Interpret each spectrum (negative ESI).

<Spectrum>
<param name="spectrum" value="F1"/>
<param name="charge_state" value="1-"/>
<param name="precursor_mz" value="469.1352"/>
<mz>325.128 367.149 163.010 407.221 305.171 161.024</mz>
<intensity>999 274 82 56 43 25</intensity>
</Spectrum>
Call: Composition C21H25O12-; not identified further. This scan alone may not settle the call. RT = 2695 s Collision energy 35.

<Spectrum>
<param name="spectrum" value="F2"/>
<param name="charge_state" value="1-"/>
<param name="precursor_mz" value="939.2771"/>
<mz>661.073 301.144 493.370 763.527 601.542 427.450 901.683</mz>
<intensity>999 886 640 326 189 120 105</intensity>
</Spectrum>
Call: Ion formula probably C42H51O24-. This scan alone may not settle the call. Confidence 0.72. RT = 2697 s Collision energy 35.

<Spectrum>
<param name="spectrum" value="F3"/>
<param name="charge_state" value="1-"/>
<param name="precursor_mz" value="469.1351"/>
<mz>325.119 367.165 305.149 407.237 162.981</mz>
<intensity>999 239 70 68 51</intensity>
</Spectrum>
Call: Composition C21H25O12-; not identified further. This scan alone may not settle the call. Much of the strong signal is not assigned to this ion. RT = 2698 s Collision energy 35.

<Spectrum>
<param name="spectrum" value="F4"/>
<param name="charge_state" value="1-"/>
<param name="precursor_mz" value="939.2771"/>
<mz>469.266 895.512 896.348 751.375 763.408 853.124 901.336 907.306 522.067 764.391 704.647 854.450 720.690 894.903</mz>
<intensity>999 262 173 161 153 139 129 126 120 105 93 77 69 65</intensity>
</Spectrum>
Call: Ion formula probably C42H51O24-. This scan alone may not settle the call. Much of the strong signal is not assigned to this ion. RT = 2698 s Collision energy 35.

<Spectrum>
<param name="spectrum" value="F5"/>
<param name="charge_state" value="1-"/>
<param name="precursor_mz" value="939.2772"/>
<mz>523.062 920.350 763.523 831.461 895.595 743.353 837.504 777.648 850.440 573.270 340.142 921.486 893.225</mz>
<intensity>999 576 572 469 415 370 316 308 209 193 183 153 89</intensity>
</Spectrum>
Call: Ion formula probably C42H51O24-. This scan alone may not settle the call. Much of the strong signal is not assigned to this ion. RT = 2699 s Collision energy 35.

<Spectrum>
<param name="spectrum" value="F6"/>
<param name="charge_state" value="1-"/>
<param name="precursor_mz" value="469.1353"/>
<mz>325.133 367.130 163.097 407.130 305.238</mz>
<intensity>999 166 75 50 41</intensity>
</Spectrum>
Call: Composition C21H25O12-; not identified further. This scan alone may not settle the call. Much of the strong signal is not assigned to this ion. RT = 2700 s Collision energy 35.

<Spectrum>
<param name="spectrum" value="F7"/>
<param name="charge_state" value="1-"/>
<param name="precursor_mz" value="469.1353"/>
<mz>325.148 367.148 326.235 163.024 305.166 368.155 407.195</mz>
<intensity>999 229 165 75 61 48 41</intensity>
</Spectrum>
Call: Composition C21H25O12-; not identified further. This scan alone may not settle the call. Much of the strong signal is not assigned to this ion. RT = 2701 s Collision energy 35.

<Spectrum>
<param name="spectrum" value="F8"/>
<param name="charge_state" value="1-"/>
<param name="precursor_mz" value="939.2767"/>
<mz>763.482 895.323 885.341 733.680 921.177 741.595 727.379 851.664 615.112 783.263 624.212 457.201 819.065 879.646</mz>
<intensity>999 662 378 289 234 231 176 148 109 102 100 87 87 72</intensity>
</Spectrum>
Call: Ion formula probably C42H51O24-. This scan alone may not settle the call. Much of the strong signal is not assigned to this ion. RT = 2703 s Collision energy 35.

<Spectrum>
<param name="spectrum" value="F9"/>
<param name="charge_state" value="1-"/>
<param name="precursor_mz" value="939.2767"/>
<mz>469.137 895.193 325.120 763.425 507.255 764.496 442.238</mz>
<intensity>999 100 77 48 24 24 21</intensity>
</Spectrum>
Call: Ion formula probably C42H51O24-. This scan alone may not settle the call. Confidence 0.79. RT = 2703 s Collision energy 35.

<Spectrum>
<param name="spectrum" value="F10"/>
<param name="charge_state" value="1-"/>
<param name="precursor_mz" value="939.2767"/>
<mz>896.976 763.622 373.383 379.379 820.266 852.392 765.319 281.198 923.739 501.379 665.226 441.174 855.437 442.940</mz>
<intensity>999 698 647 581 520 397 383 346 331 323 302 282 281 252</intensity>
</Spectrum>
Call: Ion formula probably C42H51O24-. This scan alone may not settle the call. Much of the strong signal is not assigned to this ion. RT = 2703 s Collision energy 35.

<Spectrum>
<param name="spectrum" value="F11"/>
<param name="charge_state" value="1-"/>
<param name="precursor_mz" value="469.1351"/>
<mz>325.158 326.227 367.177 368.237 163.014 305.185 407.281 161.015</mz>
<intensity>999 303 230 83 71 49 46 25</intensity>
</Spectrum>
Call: Composition C21H25O12-; not identified further. This scan alone may not settle the call. Much of the strong signal is not assigned to this ion. RT = 2706 s Collision energy 35.

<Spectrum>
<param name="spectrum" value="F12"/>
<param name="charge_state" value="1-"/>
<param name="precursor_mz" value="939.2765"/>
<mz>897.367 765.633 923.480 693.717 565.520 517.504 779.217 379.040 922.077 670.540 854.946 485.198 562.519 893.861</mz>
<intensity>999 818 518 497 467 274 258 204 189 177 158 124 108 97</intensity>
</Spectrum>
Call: Ion formula probably C42H51O24-. This scan alone may not settle the call. Much of the strong signal is not assigned to this ion. RT = 2706 s Collision energy 35.

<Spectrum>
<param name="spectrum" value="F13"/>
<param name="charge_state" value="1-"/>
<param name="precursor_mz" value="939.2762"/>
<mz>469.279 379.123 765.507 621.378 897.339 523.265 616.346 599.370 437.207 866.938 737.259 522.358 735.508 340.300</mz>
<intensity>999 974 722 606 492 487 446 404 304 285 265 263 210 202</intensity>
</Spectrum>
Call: Ion formula probably C42H51O24-. This scan alone may not settle the call. RT = 2709 s Collision energy 35.

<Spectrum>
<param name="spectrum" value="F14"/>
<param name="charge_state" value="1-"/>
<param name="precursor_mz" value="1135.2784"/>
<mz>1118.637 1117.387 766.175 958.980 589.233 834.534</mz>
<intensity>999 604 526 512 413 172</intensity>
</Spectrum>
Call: Ion formula probably C50H55O30-. This scan alone may not settle the call. Much of the strong signal is not assigned to this ion. RT = 2712 s Collision energy 35.

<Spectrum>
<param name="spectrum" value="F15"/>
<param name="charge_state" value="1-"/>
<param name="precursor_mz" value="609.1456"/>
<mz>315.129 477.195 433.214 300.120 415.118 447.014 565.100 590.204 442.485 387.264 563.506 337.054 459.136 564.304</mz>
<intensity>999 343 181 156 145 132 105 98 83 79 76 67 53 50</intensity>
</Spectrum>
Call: Composition C27H29O16-; not identified further. This scan alone may not settle the call. RT = 2717 s Collision energy 35.

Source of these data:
Listed for the study as a whole: Petroselinum crispum, blank sample
Instrument: LTQ-FT (Thermo Fisher Scientific)
This injection: cultivar: Paramount; organism: Petroselinum crispum; treatment: cultivation shelf grown
Project: LC-MS analysis of parsley
Repository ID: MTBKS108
